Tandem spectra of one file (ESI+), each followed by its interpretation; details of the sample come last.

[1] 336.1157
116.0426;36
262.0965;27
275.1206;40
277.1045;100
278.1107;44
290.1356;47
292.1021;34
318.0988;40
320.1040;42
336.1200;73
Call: No confident formula. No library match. RT 8.5 min.

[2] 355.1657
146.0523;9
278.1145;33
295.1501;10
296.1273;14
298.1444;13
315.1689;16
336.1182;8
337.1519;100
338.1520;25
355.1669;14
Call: Tentative composition C20H23N2O4+. RT 8.5 min.
Assigned peaks: m/z 355.1669 precursor; m/z 337.1519 C20H21N2O3+; m/z 298.1444 C18H20NO3+; m/z 296.1273 C18H18NO3+; m/z 278.1145 C18H16NO2+

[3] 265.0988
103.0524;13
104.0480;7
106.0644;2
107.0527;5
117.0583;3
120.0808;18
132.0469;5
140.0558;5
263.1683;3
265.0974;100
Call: Tentative composition C16H13N2O2+. A better scan would help confirm this. RT 8.5 min.

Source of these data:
Source: Streptomyces
MS platform: micrOTOF-Q II
Study design: Marine bacteria isolated from Brazilian waters were grown in A1 liquid medium and extracted with ethyl acetate. The design compares different isolates against a medium-only control.
Preparation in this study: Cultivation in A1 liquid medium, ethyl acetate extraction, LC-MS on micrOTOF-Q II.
Method: micrOTOF-Q II
Material: bacterial culture extract
Extract: ethyl acetate
Medium: A1 liquid medium
Strain: BRB-033
Study: Marine Bacteria from Sao / Brazil
Tags: Marine, Bacteria
